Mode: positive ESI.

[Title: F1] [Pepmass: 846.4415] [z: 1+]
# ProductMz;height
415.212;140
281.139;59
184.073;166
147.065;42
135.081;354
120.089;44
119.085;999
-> Best ion formula, uncertain: C48H64NO12+. Another ion of the same compound would help confirm this. (p = 0.70). Retention 0.8 min. Energy setting: 30.
Peaks: 184.073 C9H12O4+•; 147.065 C6H11O4+; 135.081 C9H11O+; 119.085 C9H11+

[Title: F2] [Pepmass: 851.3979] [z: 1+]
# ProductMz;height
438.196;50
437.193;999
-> Best ion formula, uncertain: C48H60NaO12+. (p = 0.73). Retention 0.8 min. Energy setting: 30.
Peaks: 437.193 C24H30NaO6+

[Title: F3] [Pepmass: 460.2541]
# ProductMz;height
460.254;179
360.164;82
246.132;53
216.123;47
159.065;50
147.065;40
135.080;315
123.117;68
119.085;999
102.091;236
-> Small ions: 135.080 C9H11O+, 123.117 C9H15+, 119.085 C9H11+, 102.091 C5H12NO+. No formula scored well. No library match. The spectrum may be mixed. Retention 0.8 min. Energy setting: 30.

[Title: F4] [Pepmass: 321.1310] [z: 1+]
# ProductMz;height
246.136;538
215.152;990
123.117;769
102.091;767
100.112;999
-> Best ion formula, uncertain: C15H22NaO6+. Another ion of the same compound would help confirm this. Some main peaks are unassigned, so the spectrum may be mixed. Retention 0.8 min. Energy setting: 30.

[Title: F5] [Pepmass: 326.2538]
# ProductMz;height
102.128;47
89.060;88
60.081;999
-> Small ions: 89.060 C4H9O2+, 60.081 C3H10N+. No formula scored well. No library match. Retention 0.7 min. Energy setting: 30.

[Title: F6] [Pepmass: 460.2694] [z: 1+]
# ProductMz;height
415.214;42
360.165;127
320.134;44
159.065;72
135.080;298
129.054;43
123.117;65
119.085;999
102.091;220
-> Candidate ion formulas, none certain: C26H38NO6+ 0.73. Assuming C26H38NO6+: fragments: 159.065 C7H11O4+, 135.080 C9H11O+, 129.054 C6H9O3+, 123.117 C9H15+, 119.085 C9H11+, 102.091 C5H12NO+. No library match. Retention 0.8 min. Energy setting: 30.

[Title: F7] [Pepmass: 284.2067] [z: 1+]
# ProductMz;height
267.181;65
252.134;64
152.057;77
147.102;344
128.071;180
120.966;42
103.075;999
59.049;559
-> Tentatively 2,5,8,11,14,17-Hexaoxaoctadecane, COCCOCCOCCOCCOCCOC (C12H26O6, [M+NH4]+). Likely class: Organooxygen compounds. (p = 0.57). Retention 0.8 min. Energy setting: 30.
Peaks: 147.102 C7H15O3+; 103.075 C5H11O2+; 59.049 C3H7O+
Ranked candidates for C12H26O6 [M+NH4]+: 2,5,8,11,14,17-Hexaoxaoctadecane, COCCOCCOCCOCCOCCOC, p=0.57; none of these, p=0.43

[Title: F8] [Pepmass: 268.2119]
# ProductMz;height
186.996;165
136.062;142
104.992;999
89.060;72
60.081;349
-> Composition C12H30NO5+; not identified further. A better scan would help confirm this. Some main peaks are unassigned, so the spectrum may be mixed. The spectrum may be mixed. Retention 0.7 min. Energy setting: 30.

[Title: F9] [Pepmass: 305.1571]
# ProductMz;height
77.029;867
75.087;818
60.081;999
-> Composition C12H26NaO7+; not identified further. Another ion of the same compound would help confirm this. The spectrum may be mixed. Retention 0.8 min. Energy setting: 30.

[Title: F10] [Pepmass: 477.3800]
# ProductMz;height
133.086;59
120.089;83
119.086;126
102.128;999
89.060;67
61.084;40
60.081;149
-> Small ions: 133.086 C6H13O3+, 102.128 C6H16N+, 89.060 C4H9O2+, 60.081 C3H10N+. Candidate ion formulas, none certain: C27H49N4O3+ 0.25. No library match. Retention 0.7 min. Energy setting: 30.

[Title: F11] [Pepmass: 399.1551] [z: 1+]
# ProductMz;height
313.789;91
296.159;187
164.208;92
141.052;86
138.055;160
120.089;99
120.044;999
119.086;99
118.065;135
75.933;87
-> Small ions: 138.055 C7H8NO2+, 118.065 C8H8N+. No formula scored well. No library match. The spectrum may be mixed. Retention 0.8 min. Energy setting: 30.

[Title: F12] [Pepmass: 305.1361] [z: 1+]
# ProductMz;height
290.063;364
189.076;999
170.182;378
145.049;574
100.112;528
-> Composition C12H26KO6+; not identified further. Another ion of the same compound would help confirm this. Some main peaks are unassigned, so the spectrum may be mixed. Retention 0.8 min. Energy setting: 30.

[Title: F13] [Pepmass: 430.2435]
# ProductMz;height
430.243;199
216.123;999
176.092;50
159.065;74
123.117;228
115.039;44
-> Likely COC(=O)CCC(=O)OCCN1C(C)(C)CC(OC(=O)CCC(=O)OC)CC1(C)C (C21H35NO8, [M+H]+). Likely class: Carboxylic acids and derivatives. (p = 0.77). Retention 0.8 min. Energy setting: 30.
Peaks: 430.243 C21H36NO8+ (precursor); 216.123 C10H18NO4+; 159.065 C7H11O4+; 123.117 C9H15+; 115.039 C5H7O3+
Ranked candidates for C21H35NO8 [M+H]+: COC(=O)CCC(=O)OCCN1C(C)(C)CC(OC(=O)CCC(=O)OC)CC1(C)C, p=0.77; none of these, p=0.23

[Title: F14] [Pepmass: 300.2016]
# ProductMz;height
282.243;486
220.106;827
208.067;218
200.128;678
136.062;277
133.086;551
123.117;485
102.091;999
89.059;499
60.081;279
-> Composition C12H30NO7+; not identified further. Likely class: Organooxygen compounds. A better scan would help confirm this. (p = 0.98) The spectrum may be mixed. Retention 0.8 min. Energy setting: 30.
Peaks: 200.128 C10H18NO3+; 133.086 C6H13O3+; 123.117 C9H15+; 89.059 C4H9O2+

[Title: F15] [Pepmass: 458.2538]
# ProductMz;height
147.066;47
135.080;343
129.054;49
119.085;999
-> Candidate ion formulas, none certain: C26H36NO6+ 0.84. Assuming C26H36NO6+: fragments: 147.066 C6H11O4+, 135.080 C9H11O+, 129.054 C6H9O3+, 119.085 C9H11+. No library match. Retention 0.8 min. Energy setting: 30.

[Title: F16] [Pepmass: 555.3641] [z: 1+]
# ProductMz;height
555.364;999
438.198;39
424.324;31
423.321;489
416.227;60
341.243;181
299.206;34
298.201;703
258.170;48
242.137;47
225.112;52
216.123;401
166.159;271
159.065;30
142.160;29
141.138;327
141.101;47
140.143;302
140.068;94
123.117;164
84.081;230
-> Likely formula C29H50N2O8 ([M+H]+, ion C29H51N2O8+). A better scan would help confirm this. (p = 0.83). Retention 0.7 min. Energy setting: 30.
Peaks: 555.364 C29H51N2O8+ (precursor); 423.321 C24H43N2O4+; 416.227 C20H34NO8+; 341.243 C18H33N2O4+; 298.201 C16H28NO4+; 258.170 C13H24NO4+; 242.137 C12H20NO4+; 225.112 C12H17O4+; 216.123 C10H18NO4+; 166.159 C11H20N+; 159.065 C7H11O4+; 142.160 C9H20N+; 141.138 C8H17N2+; 141.101 C7H13N2O+; 140.143 C9H18N+; 123.117 C9H15+; 84.081 C5H10N+

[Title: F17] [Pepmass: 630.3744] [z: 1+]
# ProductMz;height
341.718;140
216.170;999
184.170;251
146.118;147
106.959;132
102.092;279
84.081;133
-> Small ions: 146.118 C7H16NO2+, 102.092 C5H12NO+, 84.081 C5H10N+. Candidate ion formulas, none certain: C34H52N3O8+ 0.30. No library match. Retention 0.8 min. Energy setting: 30.

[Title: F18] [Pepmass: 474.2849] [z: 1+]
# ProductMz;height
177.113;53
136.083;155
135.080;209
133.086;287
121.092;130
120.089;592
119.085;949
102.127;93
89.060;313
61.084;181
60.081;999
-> Small ions: 135.080 C9H11O+, 133.086 C6H13O3+, 119.085 C9H11+, 102.127 C6H16N+, 89.060 C4H9O2+, 60.081 C3H10N+. Often a marker: 133.086 (polyethylene glycol unit), 89.060 (polyethylene glycol unit); isomers are possible. No formula scored well. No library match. Retention 0.7 min. Energy setting: 30.

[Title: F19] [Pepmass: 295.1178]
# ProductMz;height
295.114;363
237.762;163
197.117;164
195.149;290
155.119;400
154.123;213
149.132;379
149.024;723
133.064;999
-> Best ion formula, uncertain: C15H19O6+. A better scan would help confirm this. (p = 0.88) The spectrum may be mixed. Retention 0.8 min. Energy setting: 30.
Peaks: 295.114 C15H19O6+ (precursor); 197.117 C11H17O3+ (loss of C4H2O3); 149.132 C11H17+; 149.024 C8H5O3+; 133.064 C9H9O+

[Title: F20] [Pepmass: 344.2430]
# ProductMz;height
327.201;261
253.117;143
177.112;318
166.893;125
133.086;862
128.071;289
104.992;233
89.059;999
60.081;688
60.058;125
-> Best ion formula, uncertain: C18H34NO5+. A better scan would help confirm this. (p = 0.89) The spectrum may be mixed. Retention 0.7 min. Energy setting: 30.
Peaks: 128.071 C6H10NO2+; 60.081 C3H10N+

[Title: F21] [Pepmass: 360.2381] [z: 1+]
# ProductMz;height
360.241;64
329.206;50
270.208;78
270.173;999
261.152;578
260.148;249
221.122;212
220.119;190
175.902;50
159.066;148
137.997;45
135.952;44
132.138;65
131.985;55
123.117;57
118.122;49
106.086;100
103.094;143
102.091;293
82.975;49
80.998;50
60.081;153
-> Composition C18H34NO6+; not identified further. A better scan would help confirm this. Some main peaks are unassigned, so the spectrum may be mixed. Retention 0.7 min. Energy setting: 30.

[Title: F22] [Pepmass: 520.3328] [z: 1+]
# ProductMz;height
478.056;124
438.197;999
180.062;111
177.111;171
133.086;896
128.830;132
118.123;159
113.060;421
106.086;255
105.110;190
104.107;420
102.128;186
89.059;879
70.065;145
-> Best ion formula, uncertain: C22H50NO12+. Likely class: Organooxygen compounds. (p = 0.85) The spectrum may be mixed. Retention 0.7 min. Energy setting: 30.
Peaks: 177.111 C8H17O4+; 133.086 C6H13O3+; 113.060 C6H9O2+; 89.059 C4H9O2+

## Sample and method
Organism or sample type: Caenorhabditis elegans
Instrument: Thermo Orbitrap ID-X Tribrid
Study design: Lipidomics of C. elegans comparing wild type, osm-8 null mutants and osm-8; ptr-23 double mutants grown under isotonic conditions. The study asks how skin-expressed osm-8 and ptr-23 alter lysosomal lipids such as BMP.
Method: positive mode lipidomics, C18
Time: day 1 adult
Genotype: wild type
Medium: NGM plates with OP50, 51 mM NaCl
Material: whole worms (day 1 adults)
Data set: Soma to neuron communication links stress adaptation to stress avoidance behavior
